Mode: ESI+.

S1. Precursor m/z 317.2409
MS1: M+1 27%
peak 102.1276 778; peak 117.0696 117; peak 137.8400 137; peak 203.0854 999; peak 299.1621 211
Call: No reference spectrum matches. Formula: undetermined. Retention time: 1594 s. Energy setting: 21.

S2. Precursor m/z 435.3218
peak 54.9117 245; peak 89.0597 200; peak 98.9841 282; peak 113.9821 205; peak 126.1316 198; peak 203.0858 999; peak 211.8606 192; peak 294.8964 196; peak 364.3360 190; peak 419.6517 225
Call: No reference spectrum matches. Ranked ion formulas (unconfirmed): C25H43N2O4+ (32% of fragment height). Retention time: 1596 s. Energy setting: 21.

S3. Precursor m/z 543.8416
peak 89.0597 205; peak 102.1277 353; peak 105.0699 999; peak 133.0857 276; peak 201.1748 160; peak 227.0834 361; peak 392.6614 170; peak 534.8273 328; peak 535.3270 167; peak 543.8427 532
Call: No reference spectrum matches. Formula: undetermined. The spectrum may be mixed. Retention time: 1596 s. Energy setting: 21.

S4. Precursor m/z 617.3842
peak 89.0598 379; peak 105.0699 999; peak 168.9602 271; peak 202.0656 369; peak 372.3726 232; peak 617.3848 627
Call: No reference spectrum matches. Formula: undetermined. Retention time: 1597 s. Energy setting: 21.

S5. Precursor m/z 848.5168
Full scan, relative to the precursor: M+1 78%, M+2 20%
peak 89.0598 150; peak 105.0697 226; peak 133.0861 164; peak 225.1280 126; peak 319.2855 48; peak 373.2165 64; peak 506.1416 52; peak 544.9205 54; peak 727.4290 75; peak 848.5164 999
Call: Best ion formula, uncertain: C46H74NO13+. A better scan would help confirm this. Confidence 0.82. Retention time: 1599 s. Energy setting: 21.
Fragment ions: 105.0697: C8H9+; 225.1280: C16H17O+; 373.2165: C26H29O2+; 506.1416: C24H26O12+•; 727.4290: C41H61NO10+•; 848.5164: precursor

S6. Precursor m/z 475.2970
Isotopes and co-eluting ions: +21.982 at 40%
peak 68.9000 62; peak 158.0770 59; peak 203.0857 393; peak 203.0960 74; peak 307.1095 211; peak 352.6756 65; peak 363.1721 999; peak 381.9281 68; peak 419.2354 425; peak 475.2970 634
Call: Best ion formula, uncertain: C28H44O4P+. Confidence 0.76. Retention time: 1603 s. Energy setting: 21.
Fragment ions: 203.0857: C16H11+; 307.1095: C16H20O4P+; 363.1721: C20H28O4P+; 419.2354: C24H36O4P+; 475.2970: precursor
Possible structures for C28H43O4P [M+H]+ (probability): CC(C)(C)CC(C)(C)c1ccc(OP(=O)(O)Oc2ccc(C(C)(C)CC(C)(C)C)cc2)cc1 (0.16); bis(2,4-ditert-butylphenyl) hydrogen phosphate, CC(C)(C)c1ccc(OP(=O)(O)Oc2ccc(C(C)(C)C)cc2C(C)(C)C)c(C(C)(C)C)c1 (0.10); bis(4-octylphenyl) hydrogen phosphate, CCCCCCCCc1ccc(OP(=O)(O)Oc2ccc(CCCCCCCC)cc2)cc1 (0.04); CC(C)C(c1ccc(OP(=O)(O)Oc2ccc(C(C(C)C)C(C)(C)C)cc2)cc1)C(C)(C)C (0.04); other (0.66)

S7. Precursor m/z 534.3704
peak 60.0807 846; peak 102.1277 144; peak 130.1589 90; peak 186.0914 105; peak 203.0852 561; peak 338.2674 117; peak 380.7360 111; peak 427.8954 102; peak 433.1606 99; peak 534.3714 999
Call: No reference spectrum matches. Formula: undetermined. Retention time: 1605 s. Energy setting: 21.

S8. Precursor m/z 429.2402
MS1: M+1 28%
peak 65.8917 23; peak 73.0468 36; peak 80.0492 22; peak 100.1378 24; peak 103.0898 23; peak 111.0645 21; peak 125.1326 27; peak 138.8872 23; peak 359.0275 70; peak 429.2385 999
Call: Reads as siloxane background ion. A better scan would help confirm this. Confidence 0.93. Retention time: 1616 s. Energy setting: 21.

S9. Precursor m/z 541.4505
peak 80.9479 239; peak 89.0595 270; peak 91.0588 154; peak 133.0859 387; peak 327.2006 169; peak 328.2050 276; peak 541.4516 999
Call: [M+NH4]+ of C28H58O8; a weak lead is CCCCCCCCCCCCCCOCCOCCOCCOCCOCCOCCOCCO or something close to it. Class: Organooxygen compounds. What was isolated is the M+1 isotope of that ion. Confidence 0.54. Retention time: 1617 s. Energy setting: 21.

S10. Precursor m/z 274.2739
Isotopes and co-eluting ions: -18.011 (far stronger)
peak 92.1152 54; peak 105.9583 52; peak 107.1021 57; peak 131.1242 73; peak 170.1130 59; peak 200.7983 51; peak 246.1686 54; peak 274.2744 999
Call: Best ion formula, uncertain: C16H36NO2+. Retention time: 1621 s. Energy setting: 21.

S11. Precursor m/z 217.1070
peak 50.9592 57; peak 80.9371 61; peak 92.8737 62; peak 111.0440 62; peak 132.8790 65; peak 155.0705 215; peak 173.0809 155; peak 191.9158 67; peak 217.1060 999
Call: Best ion formula, uncertain: C10H17O5+. This spectrum alone may not be enough to confirm it. Confidence 0.80. Retention time: 1624 s. Energy setting: 21.
Fragment ions: 111.0440: C6H7O2+; 155.0705: C8H11O3+; 173.0809: C8H13O4+; 217.1060: precursor
Possible structures (probability): bis(2-hydroxyethyl) hexanedioate, O=C(CCCCC(=O)OCCO)OCCO as [M+H-H2O]+ (0.10); Lactone G (AA-DEG), O=C1CCCCC(=O)OCCOCCO1 as [M+H]+ (0.10); 6-[2-(2-hydroxyethoxy)ethoxy]-6-oxohexanoic acid, O=C(O)CCCCC(=O)OCCOCCO as [M+H-H2O]+ (0.07); other (0.73)

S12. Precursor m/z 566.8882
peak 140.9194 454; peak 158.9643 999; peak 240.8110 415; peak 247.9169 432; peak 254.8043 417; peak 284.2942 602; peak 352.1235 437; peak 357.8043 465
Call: Reads as inorganic or metal-containing ion. Confidence 0.65. Retention time: 1626 s. Energy setting: 21.

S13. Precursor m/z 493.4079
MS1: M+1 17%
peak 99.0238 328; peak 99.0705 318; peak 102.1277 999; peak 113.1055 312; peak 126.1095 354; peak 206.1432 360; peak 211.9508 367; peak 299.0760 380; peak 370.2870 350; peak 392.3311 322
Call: Best ion formula, uncertain: C30H54NO4+. What was isolated is the M+1 isotope of that ion. Retention time: 1631 s. Energy setting: 21.

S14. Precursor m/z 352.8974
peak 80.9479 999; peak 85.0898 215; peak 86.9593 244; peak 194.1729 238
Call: Reads as inorganic or metal-containing ion. Confidence 0.65. Retention time: 1632 s. Energy setting: 21.

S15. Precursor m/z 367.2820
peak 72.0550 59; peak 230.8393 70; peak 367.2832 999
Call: Best ion formula, uncertain: C20H40NaO4+. Another ion of the same compound would help confirm this. Retention time: 1632 s. Energy setting: 21.

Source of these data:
Organism: Homo sapiens; human cytomegalovirus
Instrument: Thermo Orbitrap Exploris 240
Study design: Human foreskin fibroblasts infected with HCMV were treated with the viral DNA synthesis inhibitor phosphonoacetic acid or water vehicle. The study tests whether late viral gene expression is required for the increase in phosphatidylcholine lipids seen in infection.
Treatment: HCMV infection with vehicle (water)
Method: positive mode, reversed phase C18
Time: 72 hours post infection
Material: cultured primary fibroblast cells
Strain: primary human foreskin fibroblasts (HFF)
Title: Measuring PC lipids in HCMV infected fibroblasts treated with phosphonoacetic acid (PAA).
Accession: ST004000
